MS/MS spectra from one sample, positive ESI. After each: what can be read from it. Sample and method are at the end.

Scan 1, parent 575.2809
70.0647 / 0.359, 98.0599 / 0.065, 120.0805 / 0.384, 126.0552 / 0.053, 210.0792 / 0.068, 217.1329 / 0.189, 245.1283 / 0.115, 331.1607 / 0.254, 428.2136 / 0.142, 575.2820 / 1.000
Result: Likely NC(=O)CCC(NC(=O)C1CCCN1C(=O)C1CCCN1C(=O)C(N)Cc1ccccc1)C(=O)NC(CO)C(=O)O or a close isomer (C27H38N6O8, [M+H]+). (p = 0.72). Elutes at 71 s.
Possible structures for C27H38N6O8 [M+H]+ (probability): NC(=O)CCC(NC(=O)C1CCCN1C(=O)C1CCCN1C(=O)C(N)Cc1ccccc1)C(=O)NC(CO)C(=O)O: 72%; not listed: 28%
Assigned peaks: m/z 575.2820 precursor; m/z 331.1607 C13H23N4O6+; m/z 245.1283 C14H17N2O2+; m/z 217.1329 C13H17N2O+; m/z 126.0552 C6H8NO2+; m/z 120.0805 C8H10N+; m/z 98.0599 C5H8NO+; m/z 70.0647 C4H8N+

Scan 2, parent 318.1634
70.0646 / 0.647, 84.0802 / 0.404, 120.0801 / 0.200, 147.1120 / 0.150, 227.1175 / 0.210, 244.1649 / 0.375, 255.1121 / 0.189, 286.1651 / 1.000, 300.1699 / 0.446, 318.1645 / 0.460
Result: Precursor loses C2H2O3 to 244.1649. Small ions: 84.0802 C5H10N+, 70.0646 C4H8N+. No formula scored well. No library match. Elutes at 81 s.

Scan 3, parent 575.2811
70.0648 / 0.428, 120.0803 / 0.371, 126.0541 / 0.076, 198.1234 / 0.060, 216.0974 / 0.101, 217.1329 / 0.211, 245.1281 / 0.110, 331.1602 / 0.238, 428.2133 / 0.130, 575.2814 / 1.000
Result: Likely NC(=O)CCC(NC(=O)C1CCCN1C(=O)C1CCCN1C(=O)C(N)Cc1ccccc1)C(=O)NC(CO)C(=O)O or a close isomer (C27H38N6O8, [M+H]+). (p = 0.72). Elutes at 83 s.
Possible structures for C27H38N6O8 [M+H]+ (probability): NC(=O)CCC(NC(=O)C1CCCN1C(=O)C1CCCN1C(=O)C(N)Cc1ccccc1)C(=O)NC(CO)C(=O)O: 72%; not listed: 28%
Assigned peaks: m/z 575.2814 precursor; m/z 331.1602 C13H23N4O6+; m/z 245.1281 C14H17N2O2+; m/z 217.1329 C13H17N2O+; m/z 216.0974 C8H14N3O4+; m/z 198.1234 C9H16N3O2+; m/z 126.0541 C6H8NO2+; m/z 120.0803 C8H10N+; m/z 70.0648 C4H8N+

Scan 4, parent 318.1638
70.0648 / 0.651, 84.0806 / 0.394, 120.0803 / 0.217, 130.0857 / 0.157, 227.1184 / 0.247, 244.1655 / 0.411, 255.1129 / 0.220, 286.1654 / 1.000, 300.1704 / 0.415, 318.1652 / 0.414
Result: Precursor loses C2H2O3 to 244.1655. Small ions: 84.0806 C5H10N+, 70.0648 C4H8N+. No formula scored well. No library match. Elutes at 84 s.

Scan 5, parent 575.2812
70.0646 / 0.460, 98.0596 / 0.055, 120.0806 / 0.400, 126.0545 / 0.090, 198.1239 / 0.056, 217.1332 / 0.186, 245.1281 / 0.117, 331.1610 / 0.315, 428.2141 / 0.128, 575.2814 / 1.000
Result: Likely NC(=O)CCC(NC(=O)C1CCCN1C(=O)C1CCCN1C(=O)C(N)Cc1ccccc1)C(=O)NC(CO)C(=O)O or a close isomer (C27H38N6O8, [M+H]+). (p = 0.72). Elutes at 85 s.
Possible structures for C27H38N6O8 [M+H]+ (probability): NC(=O)CCC(NC(=O)C1CCCN1C(=O)C1CCCN1C(=O)C(N)Cc1ccccc1)C(=O)NC(CO)C(=O)O: 72%; not listed: 28%
Assigned peaks: m/z 575.2814 precursor; m/z 245.1281 C14H17N2O2+; m/z 217.1332 C13H17N2O+; m/z 198.1239 C9H16N3O2+; m/z 126.0545 C6H8NO2+; m/z 120.0806 C8H10N+; m/z 98.0596 C5H8NO+; m/z 70.0646 C4H8N+

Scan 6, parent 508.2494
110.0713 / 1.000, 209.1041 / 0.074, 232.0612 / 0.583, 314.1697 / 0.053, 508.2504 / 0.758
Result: C22H34N7O7+; most likely C22H33N7O7 as [M+H]+. No structure assigned. Likely class: Polypeptides. This scan alone may not settle the call. (p = 0.90). Elutes at 87 s.
Possible structures for C22H33N7O7 [M+H]+ (probability): CCC(C)C(NC(=O)CNC(=O)C1CCC(=O)N1)C(=O)NC(Cc1cnc[nH]1)C(=O)NC(C)C(=O)O (in silico): 17%; not listed: 83%
Assigned peaks: m/z 508.2504 precursor; m/z 110.0713 C5H8N3+

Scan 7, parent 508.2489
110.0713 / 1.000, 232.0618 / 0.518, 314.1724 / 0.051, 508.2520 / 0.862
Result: C22H34N7O7+; most likely C22H33N7O7 as [M+H]+. No structure assigned. Likely class: Polypeptides. This scan alone may not settle the call. (p = 0.90). Elutes at 88 s.
Possible structures for C22H33N7O7 [M+H]+ (probability): CCC(C)C(NC(=O)CNC(=O)C1CCC(=O)N1)C(=O)NC(Cc1cnc[nH]1)C(=O)NC(C)C(=O)O (in silico): 17%; not listed: 83%
Assigned peaks: m/z 508.2520 precursor; m/z 110.0713 C5H8N3+

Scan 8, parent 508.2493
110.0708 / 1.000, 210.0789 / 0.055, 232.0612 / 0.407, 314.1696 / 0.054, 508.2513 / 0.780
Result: C22H34N7O7+; most likely C22H33N7O7 as [M+H]+. No structure assigned. Likely class: Polypeptides. This scan alone may not settle the call. (p = 0.90). Elutes at 90 s.
Possible structures for C22H33N7O7 [M+H]+ (probability): CCC(C)C(NC(=O)CNC(=O)C1CCC(=O)N1)C(=O)NC(Cc1cnc[nH]1)C(=O)NC(C)C(=O)O (in silico): 17%; not listed: 83%
Assigned peaks: m/z 508.2513 precursor; m/z 110.0708 C5H8N3+

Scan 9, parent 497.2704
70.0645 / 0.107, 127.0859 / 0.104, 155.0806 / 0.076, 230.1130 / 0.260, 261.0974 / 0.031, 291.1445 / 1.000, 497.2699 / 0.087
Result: [M+H]+ of C22H36N6O7; a weak lead is CCC(C)C(NC(=O)C1CCCN1C(=O)CN)C(=O)N1CCCC1C(=O)NC(CC(N)=O)C(=O)O or something close to it. Likely class: Polypeptides. (p = 0.52). Elutes at 92 s.
Possible structures for C22H36N6O7 [M+H]+ (probability): CCC(C)C(NC(=O)C1CCCN1C(=O)CN)C(=O)N1CCCC1C(=O)NC(CC(N)=O)C(=O)O: 28%; CC(C)CC(NC(=O)C1CCCN1C(=O)CN)C(=O)N1CCCC1C(=O)NC(CC(N)=O)C(=O)O (in silico): 6%; CCC(C)C(NC(=O)CNC(=O)C1CCCN1)C(=O)N1CCCC1C(=O)NC(CC(N)=O)C(=O)O (in silico): 4%; not listed: 62%
Assigned peaks: m/z 497.2699 precursor; m/z 230.1130 C9H16N3O4+; m/z 155.0806 C7H11N2O2+; m/z 127.0859 C6H11N2O+; m/z 70.0645 C4H8N+

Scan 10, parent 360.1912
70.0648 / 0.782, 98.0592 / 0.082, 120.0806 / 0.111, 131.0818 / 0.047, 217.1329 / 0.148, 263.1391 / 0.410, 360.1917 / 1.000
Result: Likely Pro-Pro-Phe, O=C(O)C(Cc1ccccc1)NC(=O)C1CCCN1C(=O)C1CCCN1 or a close isomer (C19H25N3O4, [M+H]+). Likely class: Polypeptides. (p = 0.72). Elutes at 96 s.
Possible structures for C19H25N3O4 [M+H]+ (probability): Pro-Pro-Phe, O=C(O)C(Cc1ccccc1)NC(=O)C1CCCN1C(=O)C1CCCN1: 72%; not listed: 28%
Assigned peaks: m/z 360.1917 precursor; m/z 263.1391 C14H19N2O3+; m/z 217.1329 C13H17N2O+; m/z 131.0818 C5H11N2O2+; m/z 120.0806 C8H10N+; m/z 98.0592 C5H8NO+; m/z 70.0648 C4H8N+

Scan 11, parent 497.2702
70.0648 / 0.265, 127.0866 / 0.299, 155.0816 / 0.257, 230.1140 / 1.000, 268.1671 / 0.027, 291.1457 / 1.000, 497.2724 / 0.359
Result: [M+H]+ of C22H36N6O7; a weak lead is CCC(C)C(NC(=O)C1CCCN1C(=O)CN)C(=O)N1CCCC1C(=O)NC(CC(N)=O)C(=O)O or something close to it. Likely class: Polypeptides. (p = 0.52). Elutes at 100 s.
Possible structures for C22H36N6O7 [M+H]+ (probability): CCC(C)C(NC(=O)C1CCCN1C(=O)CN)C(=O)N1CCCC1C(=O)NC(CC(N)=O)C(=O)O: 28%; CC(C)CC(NC(=O)C1CCCN1C(=O)CN)C(=O)N1CCCC1C(=O)NC(CC(N)=O)C(=O)O (in silico): 6%; CCC(C)C(NC(=O)CNC(=O)C1CCCN1)C(=O)N1CCCC1C(=O)NC(CC(N)=O)C(=O)O (in silico): 4%; not listed: 62%
Assigned peaks: m/z 497.2724 precursor; m/z 230.1140 C9H16N3O4+; m/z 155.0816 C7H11N2O2+; m/z 127.0866 C6H11N2O+; m/z 70.0648 C4H8N+

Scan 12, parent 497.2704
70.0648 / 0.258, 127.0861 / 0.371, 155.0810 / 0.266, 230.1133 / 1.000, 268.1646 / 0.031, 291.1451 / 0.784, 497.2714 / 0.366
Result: [M+H]+ of C22H36N6O7; a weak lead is CCC(C)C(NC(=O)C1CCCN1C(=O)CN)C(=O)N1CCCC1C(=O)NC(CC(N)=O)C(=O)O or something close to it. Likely class: Polypeptides. (p = 0.52). Elutes at 101 s.
Possible structures for C22H36N6O7 [M+H]+ (probability): CCC(C)C(NC(=O)C1CCCN1C(=O)CN)C(=O)N1CCCC1C(=O)NC(CC(N)=O)C(=O)O: 28%; CC(C)CC(NC(=O)C1CCCN1C(=O)CN)C(=O)N1CCCC1C(=O)NC(CC(N)=O)C(=O)O (in silico): 6%; CCC(C)C(NC(=O)CNC(=O)C1CCCN1)C(=O)N1CCCC1C(=O)NC(CC(N)=O)C(=O)O (in silico): 4%; not listed: 62%
Assigned peaks: m/z 497.2714 precursor; m/z 230.1133 C9H16N3O4+; m/z 155.0810 C7H11N2O2+; m/z 127.0861 C6H11N2O+; m/z 70.0648 C4H8N+

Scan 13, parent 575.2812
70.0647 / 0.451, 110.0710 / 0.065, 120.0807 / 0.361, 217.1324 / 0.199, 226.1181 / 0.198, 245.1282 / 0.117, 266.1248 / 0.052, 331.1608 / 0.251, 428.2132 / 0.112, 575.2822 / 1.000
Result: Likely NC(=O)CCC(NC(=O)C1CCCN1C(=O)C1CCCN1C(=O)C(N)Cc1ccccc1)C(=O)NC(CO)C(=O)O or a close isomer (C27H38N6O8, [M+H]+). Likely class: Polypeptides. (p = 0.72). Elutes at 101 s.
Possible structures for C27H38N6O8 [M+H]+ (probability): NC(=O)CCC(NC(=O)C1CCCN1C(=O)C1CCCN1C(=O)C(N)Cc1ccccc1)C(=O)NC(CO)C(=O)O: 72%; not listed: 28%
Assigned peaks: m/z 575.2822 precursor; m/z 331.1608 C13H23N4O6+; m/z 245.1282 C14H17N2O2+; m/z 226.1181 C10H16N3O3+; m/z 217.1324 C13H17N2O+; m/z 120.0807 C8H10N+; m/z 110.0710 C5H8N3+; m/z 70.0647 C4H8N+

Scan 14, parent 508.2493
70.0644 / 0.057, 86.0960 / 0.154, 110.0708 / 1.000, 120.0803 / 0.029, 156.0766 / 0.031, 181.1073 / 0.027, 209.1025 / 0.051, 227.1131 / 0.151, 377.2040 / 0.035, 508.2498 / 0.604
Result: C22H34N7O7+; most likely C22H33N7O7 as [M+H]+. No structure assigned. Likely class: Polypeptides. This scan alone may not settle the call. (p = 0.90). Elutes at 102 s.
Possible structures for C22H33N7O7 [M+H]+ (probability): CCC(C)C(NC(=O)CNC(=O)C1CCC(=O)N1)C(=O)NC(Cc1cnc[nH]1)C(=O)NC(C)C(=O)O (in silico): 17%; not listed: 83%
Assigned peaks: m/z 508.2498 precursor; m/z 110.0708 C5H8N3+; m/z 86.0960 C5H12N+; m/z 70.0644 C4H8N+

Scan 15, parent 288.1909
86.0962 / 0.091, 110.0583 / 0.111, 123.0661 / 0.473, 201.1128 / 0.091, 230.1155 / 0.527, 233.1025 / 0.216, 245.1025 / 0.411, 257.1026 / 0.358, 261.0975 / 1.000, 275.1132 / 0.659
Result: Best ion formula, uncertain: C13H26N3O4+. Much of the strong signal is not assigned to this ion. Elutes at 104 s.

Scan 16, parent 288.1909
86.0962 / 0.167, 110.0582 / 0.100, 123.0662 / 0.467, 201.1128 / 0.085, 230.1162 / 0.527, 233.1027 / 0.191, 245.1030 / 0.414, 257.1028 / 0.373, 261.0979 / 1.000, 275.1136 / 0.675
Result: Best ion formula, uncertain: C13H26N3O4+. Much of the strong signal is not assigned to this ion. Elutes at 107 s.

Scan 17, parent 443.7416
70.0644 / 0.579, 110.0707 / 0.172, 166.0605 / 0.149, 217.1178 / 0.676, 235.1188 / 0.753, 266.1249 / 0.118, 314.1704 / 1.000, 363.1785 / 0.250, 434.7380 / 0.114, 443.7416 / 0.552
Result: Small ions: 70.0644 C4H8N+. No formula scored well. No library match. Elutes at 112 s.

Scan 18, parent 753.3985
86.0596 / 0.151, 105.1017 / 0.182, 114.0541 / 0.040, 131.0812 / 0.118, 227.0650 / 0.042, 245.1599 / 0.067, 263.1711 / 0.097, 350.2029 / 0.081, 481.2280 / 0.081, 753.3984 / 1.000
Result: Small ions: 105.1017 C4H13N2O+, 86.0596 C4H8NO+. No formula scored well. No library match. Elutes at 113 s.

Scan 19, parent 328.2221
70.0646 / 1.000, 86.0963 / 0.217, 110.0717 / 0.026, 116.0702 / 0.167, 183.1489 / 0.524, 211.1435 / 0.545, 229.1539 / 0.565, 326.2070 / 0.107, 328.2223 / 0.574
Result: Best ion formula, uncertain: C16H30N3O4+. (p = 0.80). Elutes at 113 s.
Possible structures for C16H29N3O4 [M+H]+ (probability): CCC(C)C(NC(=O)C1CCCN1C(=O)C(N)C(C)C)C(=O)O: 13%; Diprotin B, CC(C)CC(NC(=O)C1CCCN1C(=O)C(N)C(C)C)C(=O)O: 11%; Ile-Pro-Val, CCC(C)C(N)C(=O)N1CCCC1C(=O)NC(C(=O)O)C(C)C: 8%; not listed: 68%
Assigned peaks: m/z 328.2223 precursor; m/z 229.1539 C11H21N2O3+; m/z 211.1435 C11H19N2O2+; m/z 183.1489 C10H19N2O+; m/z 116.0702 C5H10NO2+; m/z 86.0963 C5H12N+; m/z 70.0646 C4H8N+

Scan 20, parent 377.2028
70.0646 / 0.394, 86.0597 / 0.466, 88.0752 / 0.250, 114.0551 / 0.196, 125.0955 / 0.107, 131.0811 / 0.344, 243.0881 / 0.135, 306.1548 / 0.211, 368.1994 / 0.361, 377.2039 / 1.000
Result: Small ions: 114.0551 C5H8NO2+, 88.0752 C4H10NO+, 86.0597 C4H8NO+, 70.0646 C4H8N+. No formula scored well. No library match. Elutes at 115 s.

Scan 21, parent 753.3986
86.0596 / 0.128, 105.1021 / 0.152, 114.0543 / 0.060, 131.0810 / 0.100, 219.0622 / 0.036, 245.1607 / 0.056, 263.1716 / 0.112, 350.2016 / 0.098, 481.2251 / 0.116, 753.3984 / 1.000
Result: Small ions: 105.1021 C4H13N2O+, 86.0596 C4H8NO+. No formula scored well. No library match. Elutes at 117 s.

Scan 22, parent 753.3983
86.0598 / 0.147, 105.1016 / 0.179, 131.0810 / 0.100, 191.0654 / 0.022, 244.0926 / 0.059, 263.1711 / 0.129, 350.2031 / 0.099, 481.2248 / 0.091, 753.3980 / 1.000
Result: Small ions: 105.1016 C4H13N2O+, 86.0598 C4H8NO+. No formula scored well. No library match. Elutes at 118 s.

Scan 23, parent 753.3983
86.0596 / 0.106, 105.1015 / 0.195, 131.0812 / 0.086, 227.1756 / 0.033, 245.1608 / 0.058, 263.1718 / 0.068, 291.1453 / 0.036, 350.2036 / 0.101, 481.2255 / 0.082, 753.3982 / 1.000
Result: Small ions: 105.1015 C4H13N2O+, 86.0596 C4H8NO+. No formula scored well. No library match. Elutes at 120 s.

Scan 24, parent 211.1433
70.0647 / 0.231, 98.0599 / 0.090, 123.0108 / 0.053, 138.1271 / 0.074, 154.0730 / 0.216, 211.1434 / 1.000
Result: Likely Cyclo(proline-leucine), CC(C)CC1NC(=O)C2CCCN2C1=O or a close isomer (C11H18N2O2, [M+H]+). Likely class: Carboxylic acids and derivatives. (p = 0.83). Elutes at 126 s.
Possible structures for C11H18N2O2 [M+H]+ (probability): Cyclo(proline-leucine), CC(C)CC1NC(=O)C2CCCN2C1=O: 49%; CCCCC1NC(=O)C2CCCN2C1=O: 8%; not listed: 43%
Assigned peaks: m/z 211.1434 precursor; m/z 138.1271 C9H16N+; m/z 98.0599 C5H8NO+; m/z 70.0647 C4H8N+

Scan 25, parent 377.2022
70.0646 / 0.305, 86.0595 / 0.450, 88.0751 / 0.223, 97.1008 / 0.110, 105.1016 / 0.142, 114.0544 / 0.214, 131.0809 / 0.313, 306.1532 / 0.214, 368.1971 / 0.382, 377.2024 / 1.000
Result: Small ions: 105.1016 C4H13N2O+, 97.1008 C7H13+, 88.0751 C4H10NO+, 86.0595 C4H8NO+, 70.0646 C4H8N+. No formula scored well. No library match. Elutes at 127 s.

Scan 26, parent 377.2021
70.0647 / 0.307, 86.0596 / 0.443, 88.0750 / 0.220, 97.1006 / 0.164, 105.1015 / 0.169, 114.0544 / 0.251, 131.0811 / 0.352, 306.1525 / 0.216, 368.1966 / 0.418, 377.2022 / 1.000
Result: Small ions: 105.1015 C4H13N2O+, 97.1006 C7H13+, 88.0750 C4H10NO+, 86.0596 C4H8NO+, 70.0647 C4H8N+. No formula scored well. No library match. Elutes at 130 s.

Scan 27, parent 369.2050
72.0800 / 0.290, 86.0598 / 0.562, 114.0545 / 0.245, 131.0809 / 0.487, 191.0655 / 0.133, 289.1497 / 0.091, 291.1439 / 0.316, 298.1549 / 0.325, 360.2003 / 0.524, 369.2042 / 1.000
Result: Small ions: 86.0598 C4H8NO+, 72.0800 C4H10N+. No formula scored well. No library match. Elutes at 130 s.

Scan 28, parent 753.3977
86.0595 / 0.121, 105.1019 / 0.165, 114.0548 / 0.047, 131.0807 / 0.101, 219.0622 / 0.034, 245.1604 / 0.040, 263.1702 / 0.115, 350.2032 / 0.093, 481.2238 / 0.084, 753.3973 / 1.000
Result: Small ions: 105.1019 C4H13N2O+, 86.0595 C4H8NO+. No formula scored well. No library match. Elutes at 135 s.

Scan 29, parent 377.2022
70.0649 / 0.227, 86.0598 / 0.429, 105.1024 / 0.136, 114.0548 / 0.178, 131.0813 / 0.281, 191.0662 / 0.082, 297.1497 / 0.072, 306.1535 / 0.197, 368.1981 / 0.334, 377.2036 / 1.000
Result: Small ions: 105.1024 C4H13N2O+, 86.0598 C4H8NO+, 70.0649 C4H8N+. No formula scored well. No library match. Elutes at 141 s.

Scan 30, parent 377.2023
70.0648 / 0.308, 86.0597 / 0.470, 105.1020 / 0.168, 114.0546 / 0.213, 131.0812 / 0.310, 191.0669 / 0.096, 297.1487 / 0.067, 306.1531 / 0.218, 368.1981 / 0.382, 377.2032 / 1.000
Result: Small ions: 105.1020 C4H13N2O+, 86.0597 C4H8NO+, 70.0648 C4H8N+. No formula scored well. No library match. Elutes at 143 s.

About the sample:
Source: Burkholderia multivorans
Instrument: impact II
Run details: extract: solid-phase extraction; medium: LB; time: 48 h; strain: CF1
Title: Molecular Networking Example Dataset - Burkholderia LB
Tags: Burkholderia, ornibactin
MassIVE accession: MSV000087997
